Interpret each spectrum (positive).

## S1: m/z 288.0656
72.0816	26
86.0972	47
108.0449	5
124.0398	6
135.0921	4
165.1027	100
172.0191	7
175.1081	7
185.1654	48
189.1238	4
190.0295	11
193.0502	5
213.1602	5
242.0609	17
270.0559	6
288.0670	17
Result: Losses from the precursor: CH2O2 to 242.0609. Low-mass fragments fit 165.1027 C9H13N2O+, 124.0398 C6H6NO2+, 86.0972 C5H12N+, 72.0816 C4H10N+. Often a marker: 86.0972 (leucine or isoleucine immonium); isomers are possible. Retention 5.9 min.

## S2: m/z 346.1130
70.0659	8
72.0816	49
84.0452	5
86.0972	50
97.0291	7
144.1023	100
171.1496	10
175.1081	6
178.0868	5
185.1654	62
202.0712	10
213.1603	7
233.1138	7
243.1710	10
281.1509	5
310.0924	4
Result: Low-mass fragments fit 144.1023 C7H14NO2+, 97.0291 C5H5O2+, 86.0972 C5H12N+, 72.0816 C4H10N+, 70.0659 C4H8N+. Often a marker: 86.0972 (leucine or isoleucine immonium); isomers are possible. Retention 5.9 min.

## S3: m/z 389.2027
70.0659	34	C4H8N+
72.0816	75	C4H10N+
74.0608	14	C3H8NO+
84.0815	11	C5H10N+
86.0972	100	C5H12N+
102.0557	12	C4H8NO2+
110.0719	22	C5H8N3+
116.0713	11	C5H10NO2+
129.1026	12	C6H13N2O+
144.1022	15	C7H14NO2+
157.1339	24	C8H17N2O+
177.0878	21	C6H13N2O4+
185.1653	52	C10H21N2O+
187.1075	12
191.0817	16	C10H11N2O2+ (loss of C6H18N2O5)
209.0923	24	C10H13N2O3+ (loss of C6H16N2O4)
215.0849	11
215.1394	14	C10H19N2O3+ (loss of C6H10N2O4)
227.1036	16	C10H15N2O4+ (loss of C6H14N2O3)
233.0928	21
251.1030	34
269.1140	29	C12H17N2O5+ (loss of C4H12N2O2)
293.1139	13	C14H17N2O5+ (loss of C2H12N2O2)
305.1505	12
311.1245	34	C14H19N2O6+ (loss of C2H10N2O)
329.1359	17	C14H21N2O7+ (loss of C2H8N2)
361.1995	13
371.1427	28
Result: Tentative composition C16H29N4O7+. Estimated probability 0.54. Retention 5.9 min.
Candidates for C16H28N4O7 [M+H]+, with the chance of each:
0.07 CC(C)CC(N)C(=O)NC(C)C(=O)NC(C)C(=O)NC(CC(=O)O)C(=O)O
0.04 CC(C)CC(NC(N)=O)C(=O)NC(C(=O)NC(CC(=O)O)C(=O)O)C(C)C (in silico)
0.89 other

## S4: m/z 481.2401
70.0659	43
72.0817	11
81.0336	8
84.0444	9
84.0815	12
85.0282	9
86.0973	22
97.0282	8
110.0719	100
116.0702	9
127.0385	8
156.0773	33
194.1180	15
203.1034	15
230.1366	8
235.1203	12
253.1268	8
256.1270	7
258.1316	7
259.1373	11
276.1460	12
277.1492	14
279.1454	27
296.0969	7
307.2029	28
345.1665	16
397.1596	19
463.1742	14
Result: Low-mass fragments fit 156.0773 C6H10N3O2+, 110.0719 C5H8N3+, 86.0973 C5H12N+, 85.0282 C4H5O2+, 84.0815 C5H10N+, 84.0444 C4H6NO+, 81.0336 C5H5O+, 70.0659 C4H8N+. Often a marker: 110.0719 (histidine immonium), 86.0973 (leucine or isoleucine immonium), 70.0659 (proline immonium); isomers are possible. Candidate ion formulas, none certain: C21H33N6O7+ (88% of fragment height). Retention 5.9 min.

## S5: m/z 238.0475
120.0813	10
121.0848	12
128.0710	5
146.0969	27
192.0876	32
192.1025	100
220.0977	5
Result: No annotation. Retention 5.9 min.

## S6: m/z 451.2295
70.0659	4	C4H8N+
86.0971	27	C5H12N+
110.0718	34	C5H8N3+
156.0771	100	C6H10N3O2+
269.1614	6	C12H21N4O3+ (loss of C8H10N2O3)
451.2264	11
Result: Tentative composition C20H31N6O6+. Likely class: Polypeptides. Estimated probability 0.83. Retention 6.0 min.

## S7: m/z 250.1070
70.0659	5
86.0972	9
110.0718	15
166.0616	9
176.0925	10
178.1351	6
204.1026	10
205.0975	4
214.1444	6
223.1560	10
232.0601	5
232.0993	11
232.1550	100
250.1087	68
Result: Tentative composition C13H16NO4+. A better scan would help confirm this. Retention 6.0 min.

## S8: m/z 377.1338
70.0659	16	C4H8N+
72.0816	13	C4H10N+
85.0292	17	C4H5O2+
86.0971	14	C5H12N+
97.0291	7	C5H5O2+
116.0711	12	C5H10NO2+
127.0396	6	C6H7O3+
144.1022	10	C7H14NO2+
150.0918	6	C9H12NO+
177.1030	8	C10H13N2O+
195.1129	10	C10H15N2O2+ (loss of C8H6O5)
198.1132	6	C10H16NO3+ (loss of C8H5NO4)
200.0928	6	C9H14NO4+ (loss of C9H7NO3)
201.1239	6
202.1265	8
213.1239	76	C10H17N2O3+ (loss of C8H4O4)
214.1273	48
215.1300	62
216.1236	34
234.1344	6
287.1038	9	C15H15N2O4+ (loss of C3H6O3)
293.1503	63	C15H21N2O4+ (loss of C3O3)
311.1616	15
323.1616	6
341.1715	48
359.1256	6	C18H19N2O6+ (loss of H2O)
359.1792	11
377.1347	100	C18H21N2O7+ (precursor)
Result: Tentative composition C18H21N2O7+. A better scan would help confirm this. Estimated probability 0.71. Retention 6.0 min.

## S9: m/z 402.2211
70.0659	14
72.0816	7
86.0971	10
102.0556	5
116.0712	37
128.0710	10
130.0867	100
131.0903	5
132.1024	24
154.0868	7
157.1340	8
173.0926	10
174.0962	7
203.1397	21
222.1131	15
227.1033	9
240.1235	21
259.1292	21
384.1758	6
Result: Low-mass fragments fit 173.0926 C7H13N2O3+, 157.1340 C8H17N2O+, 154.0868 C8H12NO2+, 132.1024 C6H14NO2+, 130.0867 C6H12NO2+, 128.0710 C6H10NO2+, 116.0712 C5H10NO2+, 86.0971 C5H12N+, 72.0816 C4H10N+, 70.0659 C4H8N+. Retention 6.0 min.

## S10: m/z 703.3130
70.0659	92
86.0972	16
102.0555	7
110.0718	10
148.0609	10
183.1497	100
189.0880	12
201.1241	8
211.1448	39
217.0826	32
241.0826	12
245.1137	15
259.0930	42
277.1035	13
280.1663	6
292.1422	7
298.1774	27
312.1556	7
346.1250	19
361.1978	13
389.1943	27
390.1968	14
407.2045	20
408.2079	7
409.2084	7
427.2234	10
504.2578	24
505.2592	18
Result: Candidate ion formulas, none certain: C38H44FN4O8+ (100% of fragment height). Top candidate: [M+H]+ of C38H43FN4O8. Under C38H44FN4O8+: assigned ions: 504.2578 C31H35FNO4+, 409.2084 C28H26FN2+, 407.2045 C26H28FO3+, 298.1774 C14H24N3O4+, 280.1663 C14H22N3O3+, 245.1137 C10H17N2O5+, 241.0826 C10H13N2O5+, 217.0826 C8H13N2O5+, 211.1448 C11H19N2O2+, 201.1241 C9H17N2O3+, 189.0880 C7H13N2O4+, 183.1497 C10H19N2O+, 148.0609 C5H10NO4+, 110.0718 C5H8N3+, 102.0555 C4H8NO2+, 86.0972 C5H12N+, 70.0659 C4H8N+. Retention 6.0 min.

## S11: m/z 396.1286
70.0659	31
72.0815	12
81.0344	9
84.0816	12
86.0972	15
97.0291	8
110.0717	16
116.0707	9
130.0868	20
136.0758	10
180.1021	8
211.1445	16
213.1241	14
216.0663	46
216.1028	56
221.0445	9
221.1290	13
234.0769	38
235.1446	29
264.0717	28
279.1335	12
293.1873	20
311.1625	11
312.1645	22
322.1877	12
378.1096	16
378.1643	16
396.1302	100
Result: Losses from the precursor: C6H10O5 to 234.0769, C6H12O6 to 216.0663. Low-mass fragments fit 130.0868 C6H12NO2+, 116.0707 C5H10NO2+, 110.0717 C5H8N3+, 97.0291 C5H5O2+, 86.0972 C5H12N+, 84.0816 C5H10N+, 81.0344 C5H5O+, 72.0815 C4H10N+, 70.0659 C4H8N+. Often a marker: 110.0717 (histidine immonium), 86.0972 (leucine or isoleucine immonium), 84.0816 (lysine or pipecolate immonium); isomers are possible. Retention 6.0 min.

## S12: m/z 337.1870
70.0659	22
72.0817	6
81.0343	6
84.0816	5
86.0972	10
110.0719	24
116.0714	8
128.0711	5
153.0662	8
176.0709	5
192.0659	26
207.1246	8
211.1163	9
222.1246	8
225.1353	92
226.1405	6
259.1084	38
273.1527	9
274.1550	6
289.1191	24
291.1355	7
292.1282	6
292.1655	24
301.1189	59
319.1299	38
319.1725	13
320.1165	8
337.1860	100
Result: Low-mass fragments fit 153.0662 C7H9N2O2+, 128.0711 C6H10NO2+, 116.0714 C5H10NO2+, 110.0719 C5H8N3+, 86.0972 C5H12N+, 84.0816 C5H10N+, 81.0343 C5H5O+, 72.0817 C4H10N+, 70.0659 C4H8N+. Often a marker: 110.0719 (histidine immonium), 70.0659 (proline immonium); isomers are possible. Retention 6.0 min.

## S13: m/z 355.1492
70.0660	5	C4H8N+
81.0343	5	C5H5O+
97.0291	4	C5H5O2+
100.0766	2	C5H10NO+
116.0711	3	C5H10NO2+
146.0817	3	C6H12NO3+
175.0872	53	C10H11N2O+ (loss of C6H12O6)
193.0977	60	C10H13N2O2+ (loss of C6H10O5)
196.0972	4	C10H14NO3+ (loss of C6H9NO4)
211.1077	3	C10H15N2O3+ (loss of C6H8O4)
265.1203	3	C13H17N2O4+ (loss of C3H6O3)
295.1302	6	C14H19N2O5+ (loss of C2H4O2)
337.1392	4
355.1498	100	C16H23N2O7+ (precursor)
Result: Ion C16H23N2O7+, likely [M+H]+ of C16H22N2O7; structure open. Estimated probability 0.73. Retention 6.0 min.

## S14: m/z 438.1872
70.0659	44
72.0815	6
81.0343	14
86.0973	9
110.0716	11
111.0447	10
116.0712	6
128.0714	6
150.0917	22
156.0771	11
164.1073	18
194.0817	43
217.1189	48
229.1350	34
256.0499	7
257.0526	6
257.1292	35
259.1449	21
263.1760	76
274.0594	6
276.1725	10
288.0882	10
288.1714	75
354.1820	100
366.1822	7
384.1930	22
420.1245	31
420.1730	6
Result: Candidate ion formulas, none certain: C20H28N3O8+ (90% of fragment height). Top candidate: [M+H]+ of C20H27N3O8. Under C20H28N3O8+: assigned ions: 288.1714 C16H22N3O2+, 288.0882 C15H14NO5+, 276.1725 C15H22N3O2+, 263.1760 C15H23N2O2+, 259.1449 C15H19N2O2+, 257.1292 C15H17N2O2+, 229.1350 C14H17N2O+, 217.1189 C9H17N2O4+, 194.0817 C10H12NO3+, 164.1073 C10H14NO+, 156.0771 C6H10N3O2+, 150.0917 C9H12NO+, 128.0714 C6H10NO2+, 116.0712 C5H10NO2+, 111.0447 C6H7O2+, 110.0716 C5H8N3+, 86.0973 C5H12N+, 81.0343 C5H5O+, 72.0815 C4H10N+, 70.0659 C4H8N+. Retention 6.0 min.

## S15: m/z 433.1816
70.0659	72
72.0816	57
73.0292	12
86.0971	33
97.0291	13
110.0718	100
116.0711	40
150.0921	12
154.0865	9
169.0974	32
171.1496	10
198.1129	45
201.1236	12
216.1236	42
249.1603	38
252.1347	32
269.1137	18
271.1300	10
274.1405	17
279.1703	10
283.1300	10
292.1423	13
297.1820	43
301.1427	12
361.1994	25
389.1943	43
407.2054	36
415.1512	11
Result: Losses from the precursor: CO2 to 389.1943. Low-mass fragments fit 171.1496 C9H19N2O+, 150.0921 C9H12NO+, 116.0711 C5H10NO2+, 110.0718 C5H8N3+, 97.0291 C5H5O2+, 86.0971 C5H12N+, 73.0292 C3H5O2+, 72.0816 C4H10N+, 70.0659 C4H8N+. Often a marker: 110.0718 (histidine immonium), 86.0971 (leucine or isoleucine immonium), 70.0659 (proline immonium); isomers are possible. Retention 6.0 min.

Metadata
Source given for the study: cereal vinegar sediment (food)
Acquired on: Q Exactive HF-X
Method: positive mode, HSS T3, Q Exactive HF-X
Extract: 80% methanol
Material: cereal vinegar sediment
Study: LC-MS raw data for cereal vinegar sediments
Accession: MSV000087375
